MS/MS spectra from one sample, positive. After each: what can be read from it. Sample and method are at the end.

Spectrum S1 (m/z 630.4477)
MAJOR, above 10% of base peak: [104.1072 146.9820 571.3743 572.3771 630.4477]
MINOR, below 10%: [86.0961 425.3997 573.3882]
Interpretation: Assigned ions: 573.3882 C29H59NaO7P+, 571.3743 C29H57NaO7P+, 425.3997 C27H53O3+, 146.9820 C2H5NaO4P+, 104.1072 C5H14NO+, 86.0961 C5H12N+. Likely the lipid LPC 24:0 (C32H66NO7P, [M+Na]+). Observed at 9.2 min.

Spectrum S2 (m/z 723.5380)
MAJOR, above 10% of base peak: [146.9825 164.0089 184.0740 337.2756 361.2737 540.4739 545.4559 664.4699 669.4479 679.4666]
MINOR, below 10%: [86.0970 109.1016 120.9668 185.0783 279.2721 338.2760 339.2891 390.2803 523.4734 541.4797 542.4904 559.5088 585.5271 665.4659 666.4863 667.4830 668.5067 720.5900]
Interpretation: Fragment formulas: 664.4699 C36H68NNaO6P+, 146.9825 C2H5NaO4P+. Tentative composition C39H77N2NaO6P+. Observed at 9.3 min.

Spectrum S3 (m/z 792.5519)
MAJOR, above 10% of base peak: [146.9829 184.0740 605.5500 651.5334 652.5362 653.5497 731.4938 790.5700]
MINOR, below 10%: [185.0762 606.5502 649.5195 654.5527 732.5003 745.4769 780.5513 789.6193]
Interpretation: Tentative composition C45H79NO8P+. A better scan would help confirm this. Observed at 9.3 min.

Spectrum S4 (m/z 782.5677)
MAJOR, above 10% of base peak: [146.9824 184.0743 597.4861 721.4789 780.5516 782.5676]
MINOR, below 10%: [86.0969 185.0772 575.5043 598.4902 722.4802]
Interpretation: Tentative composition C44H81NO8P+. Observed at 9.3 min.

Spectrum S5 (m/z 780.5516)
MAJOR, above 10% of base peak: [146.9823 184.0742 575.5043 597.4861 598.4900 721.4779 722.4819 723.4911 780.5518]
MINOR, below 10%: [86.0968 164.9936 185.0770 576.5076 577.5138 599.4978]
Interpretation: Tentative composition C42H80NNaO8P+. Observed at 9.4 min.

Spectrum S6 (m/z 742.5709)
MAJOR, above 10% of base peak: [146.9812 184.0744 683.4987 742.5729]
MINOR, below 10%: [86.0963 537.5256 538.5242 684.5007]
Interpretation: Fragment formulas: 537.5256 C35H69O3+, 184.0744 C5H15NO4P+. Likely the lipid PC O-34:3 (C42H80NO7P, [M+H]+). Observed at 9.5 min.

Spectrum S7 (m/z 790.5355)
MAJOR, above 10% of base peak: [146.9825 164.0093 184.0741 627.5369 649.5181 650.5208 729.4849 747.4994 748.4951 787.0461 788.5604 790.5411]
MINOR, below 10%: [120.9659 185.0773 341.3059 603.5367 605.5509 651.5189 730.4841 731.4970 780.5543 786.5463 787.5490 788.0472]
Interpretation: Tentative composition C45H77NO8P+. A better scan would help confirm this. Observed at 9.5 min.

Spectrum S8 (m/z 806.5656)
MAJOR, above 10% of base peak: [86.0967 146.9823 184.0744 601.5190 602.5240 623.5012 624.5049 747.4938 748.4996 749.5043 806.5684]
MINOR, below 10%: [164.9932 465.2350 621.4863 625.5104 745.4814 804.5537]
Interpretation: Peaks explained: 747.4938 C41H73NaO8P+, 146.9823 C2H5NaO4P+, 86.0967 C5H12N+. Tentative composition C44H82NNaO8P+. Observed at 9.7 min.

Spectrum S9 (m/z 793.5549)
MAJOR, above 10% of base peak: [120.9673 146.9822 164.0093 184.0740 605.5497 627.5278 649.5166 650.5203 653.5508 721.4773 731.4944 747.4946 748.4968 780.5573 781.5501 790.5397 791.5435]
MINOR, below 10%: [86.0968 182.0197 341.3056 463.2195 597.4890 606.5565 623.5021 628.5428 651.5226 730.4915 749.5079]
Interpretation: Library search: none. No formula scored well. Precursor loses C2H7N to 748.4968. Low-mass fragments fit 86.0968 C5H12N+. Observed at 9.7 min.

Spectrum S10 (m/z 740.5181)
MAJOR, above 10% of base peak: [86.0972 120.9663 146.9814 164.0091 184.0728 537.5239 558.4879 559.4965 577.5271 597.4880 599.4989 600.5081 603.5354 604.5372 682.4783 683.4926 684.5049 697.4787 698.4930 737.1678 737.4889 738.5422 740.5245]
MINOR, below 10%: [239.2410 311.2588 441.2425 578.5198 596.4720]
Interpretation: Main product ions: 603.5354 C39H71O4+, 558.4879 C36H64NO3+. Tentative composition C41H75NO8P+. Observed at 9.8 min.

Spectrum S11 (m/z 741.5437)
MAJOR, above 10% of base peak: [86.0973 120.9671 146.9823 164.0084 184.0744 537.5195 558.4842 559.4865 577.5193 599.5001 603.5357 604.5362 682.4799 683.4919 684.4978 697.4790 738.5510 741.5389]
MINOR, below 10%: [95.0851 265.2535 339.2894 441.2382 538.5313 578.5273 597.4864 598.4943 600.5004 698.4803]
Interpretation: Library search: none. No formula scored well. Low-mass fragments fit 95.0851 C7H11+, 86.0973 C5H12N+. Observed at 9.9 min.

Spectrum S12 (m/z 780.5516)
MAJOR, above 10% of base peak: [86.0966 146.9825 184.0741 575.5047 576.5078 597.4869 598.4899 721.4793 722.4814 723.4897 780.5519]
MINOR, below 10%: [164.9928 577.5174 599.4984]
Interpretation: Peaks explained: 721.4793 C39H71NaO8P+, 164.9928 C2H7NaO5P+, 146.9825 C2H5NaO4P+, 86.0966 C5H12N+. A weak lead: PC 34:2, C42H80NO8P, [M+Na]+. Observed at 9.9 min.

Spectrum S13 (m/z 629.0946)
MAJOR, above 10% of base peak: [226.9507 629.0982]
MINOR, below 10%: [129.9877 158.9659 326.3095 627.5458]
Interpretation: Reads as inorganic or metal-containing ion. A better scan would help confirm this. Observed at 10.7 min.

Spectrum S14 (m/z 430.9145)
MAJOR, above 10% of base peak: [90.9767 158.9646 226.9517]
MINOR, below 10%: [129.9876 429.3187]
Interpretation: Likely salt cluster ion: C6H6O12Na7+. Observed at 10.7 min.

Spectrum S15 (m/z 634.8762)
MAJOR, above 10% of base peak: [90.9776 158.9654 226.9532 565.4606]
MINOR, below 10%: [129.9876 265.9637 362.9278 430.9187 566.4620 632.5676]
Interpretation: Reads as inorganic or metal-containing ion. Observed at 10.8 min.

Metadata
Sample origin: Mus musculus
Acquired on: impact
Preparation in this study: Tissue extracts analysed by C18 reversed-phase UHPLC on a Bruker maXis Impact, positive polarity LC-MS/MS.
Method: C18 RP-UHPLC positive maXis Impact
Material: vagina
